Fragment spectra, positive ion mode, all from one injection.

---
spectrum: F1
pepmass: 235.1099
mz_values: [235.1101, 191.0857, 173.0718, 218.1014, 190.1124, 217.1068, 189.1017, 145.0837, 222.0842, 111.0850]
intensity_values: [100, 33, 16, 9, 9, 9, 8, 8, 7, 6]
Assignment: Ion formula probably C12H15N2O3+. This scan alone may not settle the call. Observed at 2.9 min.

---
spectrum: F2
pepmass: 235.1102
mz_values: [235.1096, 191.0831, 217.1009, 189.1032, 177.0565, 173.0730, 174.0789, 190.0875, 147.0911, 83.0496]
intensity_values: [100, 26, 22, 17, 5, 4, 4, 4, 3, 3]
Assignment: C12H15N2O3+; most likely C12H14N2O3 as [M+H]+. No structure assigned. This scan alone may not settle the call. Confidence 0.75. Observed at 2.9 min.
Fragment ions: 235.1096 = C12H15N2O3+ precursor | 217.1009 = C12H13N2O2+ | 191.0831 = C10H11N2O2+ | 190.0875 = C11H12NO2+ | 189.1032 = C11H13N2O+ | 177.0565 = C10H9O3+ | 173.0730 = C10H9N2O+ | 147.0911 = C9H11N2+ | 83.0496 = C5H7O+

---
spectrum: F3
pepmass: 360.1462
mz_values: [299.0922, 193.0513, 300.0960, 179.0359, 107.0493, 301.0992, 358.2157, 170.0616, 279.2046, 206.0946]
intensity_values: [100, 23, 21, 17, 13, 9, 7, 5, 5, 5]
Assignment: Ion formula probably C19H22NO6+. This scan alone may not settle the call. Confidence 0.80. Observed at 2.9 min.
Fragment ions: 299.0922 = C17H15O5+ | 193.0513 = C10H9O4+ | 179.0359 = C9H7O4+ | 170.0616 = C11H8NO+ | 107.0493 = C7H7O+

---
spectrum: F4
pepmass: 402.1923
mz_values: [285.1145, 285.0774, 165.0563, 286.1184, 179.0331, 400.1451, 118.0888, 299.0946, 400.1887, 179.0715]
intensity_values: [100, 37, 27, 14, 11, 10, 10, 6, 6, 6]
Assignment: Ion formula probably C22H28NO6+. Confidence 0.66. Observed at 3.1 min.
Fragment ions: 299.0946 = C17H15O5+ | 285.1145 = C17H17O4+ | 285.0774 = C16H13O5+ | 179.0715 = C10H11O3+ | 179.0331 = C9H7O4+ | 165.0563 = C9H9O3+ | 118.0888 = C5H12NO2+

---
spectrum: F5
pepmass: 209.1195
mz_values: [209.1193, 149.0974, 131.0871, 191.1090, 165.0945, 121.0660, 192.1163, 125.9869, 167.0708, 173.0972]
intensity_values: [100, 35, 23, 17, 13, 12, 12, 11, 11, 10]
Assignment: Ion formula probably C12H17O3+. Confidence 0.90. Observed at 2.7 min.
Fragment ions: 209.1193 = C12H17O3+ precursor | 191.1090 = C12H15O2+ | 173.0972 = C12H13O+ | 167.0708 = C9H11O3+ | 149.0974 = C10H13O+ | 131.0871 = C10H11+ | 121.0660 = C8H9O+

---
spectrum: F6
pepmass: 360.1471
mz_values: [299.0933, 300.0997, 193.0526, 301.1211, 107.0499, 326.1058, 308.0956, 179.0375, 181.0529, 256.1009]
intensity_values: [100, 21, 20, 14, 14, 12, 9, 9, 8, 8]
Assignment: Ion formula probably C19H22NO6+. This scan alone may not settle the call. Confidence 0.78. Observed at 2.9 min.
Fragment ions: 326.1058 = C18H16NO5+ | 308.0956 = C18H14NO4+ | 299.0933 = C17H15O5+ | 256.1009 = C15H14NO3+ | 107.0499 = C7H7O+

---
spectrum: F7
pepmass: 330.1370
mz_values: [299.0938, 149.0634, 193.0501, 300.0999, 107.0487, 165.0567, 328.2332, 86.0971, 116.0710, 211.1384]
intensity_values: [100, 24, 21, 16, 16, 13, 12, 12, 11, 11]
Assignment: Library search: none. Formula candidates: C15H24NO5S+, score 0.21. Mass differences fit CH5N to 299.0938. By mass alone: 116.0710 C5H10NO2+, 86.0971 C5H12N+. Observed at 3.0 min.

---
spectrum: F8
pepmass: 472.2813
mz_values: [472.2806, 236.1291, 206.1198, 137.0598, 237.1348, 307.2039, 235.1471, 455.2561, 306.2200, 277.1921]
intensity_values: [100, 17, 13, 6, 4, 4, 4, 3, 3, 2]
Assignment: Ion formula probably C26H38N3O5+. Confidence 0.64. Observed at 2.8 min.
Ranked candidates for C26H37N3O5 [M+H]+: 0.07 COc1cc(CCC(=O)NCCCN(CCCCN)C(=O)CCc2ccc(O)cc2)ccc1O (in silico) | 0.03 COc1cc(CCC(=O)NCCCCNCCCNC(=O)CCc2ccc(O)cc2)ccc1O (in silico) | 0.90 not listed
Fragment ions: 472.2806 = C26H38N3O5+ precursor | 455.2561 = C26H35N2O5+ | 277.1921 = C16H25N2O2+ | 236.1291 = C13H18NO3+ | 206.1198 = C12H16NO2+ | 137.0598 = C8H9O2+

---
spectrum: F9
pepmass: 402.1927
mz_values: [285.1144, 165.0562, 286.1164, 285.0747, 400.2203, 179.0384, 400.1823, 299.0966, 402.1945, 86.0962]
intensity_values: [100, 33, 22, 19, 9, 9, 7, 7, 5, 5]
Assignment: Ion formula probably C22H28NO6+. Confidence 0.66. Observed at 3.1 min.
Fragment ions: 402.1945 = C22H28NO6+ precursor | 285.1144 = C17H17O4+ | 285.0747 = C16H13O5+ | 165.0562 = C9H9O3+ | 86.0962 = C5H12N+

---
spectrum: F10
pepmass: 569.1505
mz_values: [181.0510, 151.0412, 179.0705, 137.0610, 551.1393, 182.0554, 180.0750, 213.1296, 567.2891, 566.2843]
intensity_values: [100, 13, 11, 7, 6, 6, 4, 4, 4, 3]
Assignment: C25H29O15+; most likely C25H28O15 as [M+H]+. No structure assigned. Confidence 0.81. Observed at 3.0 min.
Ranked candidates for C25H28O15 [M+H]+: 0.10 Tarenninoside A, COc1cc(C(=O)OCC2OC(OC3OC=C(C(=O)O)C4CC=C(C(=O)O)C34)C(O)C(O)C2O)cc(OC)c1O | 0.90 not listed
Fragment ions: 551.1393 = C25H27O14+ | 213.1296 = C15H17O+ | 181.0510 = C9H9O4+ | 179.0705 = C10H11O3+ | 151.0412 = C8H7O3+ | 137.0610 = C8H9O2+

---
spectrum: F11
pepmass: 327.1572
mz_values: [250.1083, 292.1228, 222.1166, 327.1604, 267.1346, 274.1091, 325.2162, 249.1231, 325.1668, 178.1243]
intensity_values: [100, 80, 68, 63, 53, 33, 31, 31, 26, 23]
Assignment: Ion formula probably C15H23N2O6+. This scan alone may not settle the call. Confidence 0.74. Observed at 2.9 min.
Fragment ions: 327.1604 = C15H23N2O6+ precursor | 292.1228 = C15H18NO5+ | 274.1091 = C15H16NO4+ | 267.1346 = C13H19N2O4+ | 250.1083 = C13H16NO4+ | 249.1231 = C13H17N2O3+ | 178.1243 = C11H16NO+

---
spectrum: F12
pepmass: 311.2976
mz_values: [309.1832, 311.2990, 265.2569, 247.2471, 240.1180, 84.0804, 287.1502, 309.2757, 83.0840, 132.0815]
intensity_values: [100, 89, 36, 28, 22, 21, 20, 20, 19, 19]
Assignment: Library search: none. No formula scored well. Mass differences fit C2H6O to 265.2569. By mass alone: 84.0804 C5H10N+. Possible markers: 84.0804 (lysine or pipecolate immonium). Observed at 2.7 min.

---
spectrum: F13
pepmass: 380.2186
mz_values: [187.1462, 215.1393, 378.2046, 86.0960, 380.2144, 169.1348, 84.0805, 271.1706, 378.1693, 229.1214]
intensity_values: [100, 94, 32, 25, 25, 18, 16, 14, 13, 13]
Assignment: C19H30N3O5+; most likely C19H29N3O5 as [M+H]+. No structure assigned. This scan alone may not settle the call. Confidence 0.79. Observed at 2.9 min.
Ranked candidates for C19H29N3O5 [M+H]+: 0.18 Thr-Leu-Phe, CC(C)CC(NC(=O)C(N)C(C)O)C(=O)NC(Cc1ccccc1)C(=O)O | 0.17 Thr-Ile-Phe, CCC(C)C(NC(=O)C(N)C(C)O)C(=O)NC(Cc1ccccc1)C(=O)O | 0.03 Leu-Thr-Phe, CC(C)CC(N)C(=O)NC(C(=O)NC(Cc1ccccc1)C(=O)O)C(C)O | 0.62 not listed
Fragment ions: 271.1706 = C18H23O2+ | 215.1393 = C10H19N2O3+ | 187.1462 = C9H19N2O2+ | 169.1348 = C9H17N2O+ | 86.0960 = C5H12N+ | 84.0805 = C5H10N+

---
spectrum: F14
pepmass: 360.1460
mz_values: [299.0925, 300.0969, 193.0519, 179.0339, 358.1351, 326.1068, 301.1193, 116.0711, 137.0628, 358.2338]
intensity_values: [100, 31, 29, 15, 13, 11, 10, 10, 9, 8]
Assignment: Ion formula probably C19H22NO6+. Confidence 0.58. Observed at 2.9 min.
Fragment ions: 326.1068 = C18H16NO5+ | 299.0925 = C17H15O5+ | 193.0519 = C10H9O4+ | 179.0339 = C9H7O4+ | 116.0711 = C5H10NO2+

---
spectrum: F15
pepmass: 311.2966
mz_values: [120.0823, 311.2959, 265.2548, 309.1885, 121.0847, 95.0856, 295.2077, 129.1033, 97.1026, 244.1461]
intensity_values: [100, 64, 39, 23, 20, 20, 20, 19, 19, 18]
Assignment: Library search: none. No formula scored well. Mass differences fit C2H6O to 265.2548. By mass alone: 97.1026 C7H13+. Observed at 2.9 min.

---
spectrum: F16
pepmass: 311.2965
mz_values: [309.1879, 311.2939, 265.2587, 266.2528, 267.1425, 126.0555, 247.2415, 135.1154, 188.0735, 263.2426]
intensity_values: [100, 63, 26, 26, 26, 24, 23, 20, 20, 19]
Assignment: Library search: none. No formula scored well. Observed at 2.7 min.

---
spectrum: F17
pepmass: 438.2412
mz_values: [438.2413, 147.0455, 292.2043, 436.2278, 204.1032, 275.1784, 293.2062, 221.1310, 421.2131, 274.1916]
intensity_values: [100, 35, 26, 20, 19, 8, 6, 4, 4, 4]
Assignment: [M+H]+ of C25H31N3O4; probably Dicoumaroyl Spermidine, O=C(C=Cc1ccc(O)cc1)NCCCCNCCCNC(=O)C=Cc1ccc(O)cc1 or a near isomer. Confidence 0.76. Observed at 3.0 min.
Ranked candidates for C25H31N3O4 [M+H]+: 0.50 Dicoumaroyl Spermidine, O=C(C=Cc1ccc(O)cc1)NCCCCNCCCNC(=O)C=Cc1ccc(O)cc1 | 0.18 O=C1CC(c2ccc(O)cc2)NCCCN(C(=O)C=Cc2ccc(O)cc2)CCCCN1 | 0.32 not listed
Fragment ions: 438.2413 = C25H32N3O4+ precursor | 421.2131 = C25H29N2O4+ | 274.1916 = C16H24N3O+ | 221.1310 = C12H17N2O2+ | 204.1032 = C12H14NO2+ | 147.0455 = C9H7O2+

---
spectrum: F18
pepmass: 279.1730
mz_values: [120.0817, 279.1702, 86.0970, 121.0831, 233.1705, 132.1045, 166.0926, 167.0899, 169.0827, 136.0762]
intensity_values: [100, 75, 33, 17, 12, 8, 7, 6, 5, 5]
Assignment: C15H23N2O3+; most likely C15H22N2O3 as [M+H]+. No structure assigned. This scan alone may not settle the call. Confidence 0.78. Observed at 2.7 min.
Fragment ions: 279.1702 = C15H23N2O3+ precursor | 136.0762 = C8H10NO+ | 132.1045 = C6H14NO2+ | 120.0817 = C8H10N+ | 86.0970 = C5H12N+

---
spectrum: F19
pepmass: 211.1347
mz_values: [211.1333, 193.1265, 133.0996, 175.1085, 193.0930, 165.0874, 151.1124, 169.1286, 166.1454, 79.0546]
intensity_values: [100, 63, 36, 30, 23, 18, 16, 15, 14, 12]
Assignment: Ion formula probably C12H19O3+. Observed at 2.8 min.

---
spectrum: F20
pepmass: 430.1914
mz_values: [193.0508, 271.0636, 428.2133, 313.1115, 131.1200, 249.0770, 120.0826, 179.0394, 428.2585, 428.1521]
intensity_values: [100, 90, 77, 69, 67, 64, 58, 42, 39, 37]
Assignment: Ion formula probably C20H29N3NaO6+. Another ion of the same compound would help confirm this. Confidence 0.64. Observed at 3.1 min.
Fragment ions: 313.1115 = C18H17O5+ | 193.0508 = C10H9O4+ | 131.1200 = C6H15N2O+ | 120.0826 = C8H10N+

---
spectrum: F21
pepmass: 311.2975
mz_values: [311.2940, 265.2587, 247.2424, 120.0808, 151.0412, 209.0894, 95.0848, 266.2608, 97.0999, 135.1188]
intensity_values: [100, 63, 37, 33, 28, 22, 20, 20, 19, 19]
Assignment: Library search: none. No formula scored well. By mass alone: 97.0999 C7H13+. Observed at 3.0 min.

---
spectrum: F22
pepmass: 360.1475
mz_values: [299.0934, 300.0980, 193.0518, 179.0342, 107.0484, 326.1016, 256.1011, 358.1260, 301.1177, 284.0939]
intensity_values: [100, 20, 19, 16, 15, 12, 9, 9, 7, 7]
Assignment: Ion formula probably C19H22NO6+. This scan alone may not settle the call. Confidence 0.71. Observed at 2.9 min.
Fragment ions: 326.1016 = C18H16NO5+ | 299.0934 = C17H15O5+ | 284.0939 = C16H14NO4+ | 256.1011 = C15H14NO3+ | 193.0518 = C10H9O4+ | 179.0342 = C9H7O4+ | 107.0484 = C7H7O+

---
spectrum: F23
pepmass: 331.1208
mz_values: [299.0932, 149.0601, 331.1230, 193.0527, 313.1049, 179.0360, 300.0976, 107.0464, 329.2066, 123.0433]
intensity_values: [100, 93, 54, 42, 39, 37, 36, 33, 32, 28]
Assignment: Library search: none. No formula scored well. Mass differences fit CH4O to 299.0932. Observed at 3.0 min.

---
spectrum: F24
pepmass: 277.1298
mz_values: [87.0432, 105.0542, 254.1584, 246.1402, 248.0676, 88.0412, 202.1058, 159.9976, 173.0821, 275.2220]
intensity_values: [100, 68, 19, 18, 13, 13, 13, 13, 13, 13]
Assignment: Ion formula probably C12H21O7+. Confidence 0.58. Observed at 2.8 min.
Ranked candidates for C12H20O7 [M+H]+: 0.38 3R-[3R-(3R-Hydroxybutyryloxy)-butyryloxy)buteric acid, CC(O)CC(=O)OC(C)CC(=O)OC(C)CC(=O)O | 0.62 not listed
Fragment ions: 173.0821 = C8H13O4+ | 105.0542 = C4H9O3+ | 87.0432 = C4H7O2+

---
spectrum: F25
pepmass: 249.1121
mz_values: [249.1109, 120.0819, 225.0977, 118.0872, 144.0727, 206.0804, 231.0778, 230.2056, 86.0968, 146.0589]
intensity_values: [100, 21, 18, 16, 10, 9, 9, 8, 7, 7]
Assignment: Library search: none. No formula scored well. By mass alone: 120.0819 C8H10N+, 118.0872 C5H12NO2+, 86.0968 C5H12N+. Possible markers: 120.0819 (phenylalanine immonium), 86.0968 (leucine or isoleucine immonium). Observed at 2.7 min.

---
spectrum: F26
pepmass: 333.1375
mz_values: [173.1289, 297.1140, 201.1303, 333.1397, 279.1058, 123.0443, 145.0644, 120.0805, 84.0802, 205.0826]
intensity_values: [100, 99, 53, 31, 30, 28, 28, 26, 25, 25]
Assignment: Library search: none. Formula candidates: C18H22ClN2O2+, score 0.26. Mass differences fit 3 H2O to 279.1058. By mass alone: 84.0802 C5H10N+. Possible markers: 84.0802 (lysine or pipecolate immonium). Observed at 2.7 min.

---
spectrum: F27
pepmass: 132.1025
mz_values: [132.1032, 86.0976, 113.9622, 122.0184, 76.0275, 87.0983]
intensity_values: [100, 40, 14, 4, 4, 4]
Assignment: Tentatively Leucine, CC(C)CC(N)C(=O)O or a related isomer (C6H13NO2, [M+H]+). Confidence 0.61. Observed at 2.8 min.
Ranked candidates for C6H13NO2 [M+H]+: 0.61 Leucine, CC(C)CC(N)C(=O)O | 0.07 Isoleucine, CCC(C)C(N)C(=O)O | 0.32 not listed
Fragment ions: 132.1032 = C6H14NO2+ precursor | 86.0976 = C5H12N+

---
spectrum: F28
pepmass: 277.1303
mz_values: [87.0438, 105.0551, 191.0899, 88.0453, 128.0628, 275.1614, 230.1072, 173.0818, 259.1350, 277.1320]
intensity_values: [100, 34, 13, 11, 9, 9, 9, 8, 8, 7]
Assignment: Ion formula probably C12H21O7+. Confidence 0.58. Observed at 2.8 min.
Ranked candidates for C12H20O7 [M+H]+: 0.38 3R-[3R-(3R-Hydroxybutyryloxy)-butyryloxy)buteric acid, CC(O)CC(=O)OC(C)CC(=O)OC(C)CC(=O)O | 0.62 not listed
Fragment ions: 277.1320 = C12H21O7+ precursor | 173.0818 = C8H13O4+ | 105.0551 = C4H9O3+ | 87.0438 = C4H7O2+

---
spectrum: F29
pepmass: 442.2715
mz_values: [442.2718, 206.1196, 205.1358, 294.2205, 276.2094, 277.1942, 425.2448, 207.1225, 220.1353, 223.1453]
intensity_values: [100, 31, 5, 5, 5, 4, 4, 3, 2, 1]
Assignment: C25H36N3O4+; most likely C25H35N3O4 as [M+H]+. No structure assigned. Confidence 0.88. Observed at 2.8 min.
Ranked candidates for C25H35N3O4 [M+H]+: 0.11 NCCCCN(CCCNC(=O)CCc1ccc(O)cc1)C(=O)CCc1ccc(O)cc1 (in silico) | 0.05 O=C(CCc1ccc(O)cc1)NCCCCNCCCNC(=O)CCc1ccc(O)cc1 (in silico) | 0.84 not listed
Fragment ions: 442.2718 = C25H36N3O4+ precursor | 425.2448 = C25H33N2O4+ | 276.2094 = C16H26N3O+ | 223.1453 = C12H19N2O2+ | 220.1353 = C13H18NO2+ | 206.1196 = C12H16NO2+ | 205.1358 = C12H17N2O+

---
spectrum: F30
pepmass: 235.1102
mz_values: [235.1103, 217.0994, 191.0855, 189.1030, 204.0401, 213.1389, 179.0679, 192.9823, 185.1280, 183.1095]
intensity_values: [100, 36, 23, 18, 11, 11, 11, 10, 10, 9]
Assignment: Ion formula C12H15N2O3+; adduct and structure open. This scan alone may not settle the call. Observed at 2.9 min.

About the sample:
Species: Mus musculus
Instrument: maXis
Method: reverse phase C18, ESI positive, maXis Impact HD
Treatment: normal chow diet
Material: feces
Extract: ethanol-water (9:1)
Health: CD8KO
Strain: C57Bl/6
Antibiotics: none
Time: 11 months
Genotype: Cd8a knockout
Data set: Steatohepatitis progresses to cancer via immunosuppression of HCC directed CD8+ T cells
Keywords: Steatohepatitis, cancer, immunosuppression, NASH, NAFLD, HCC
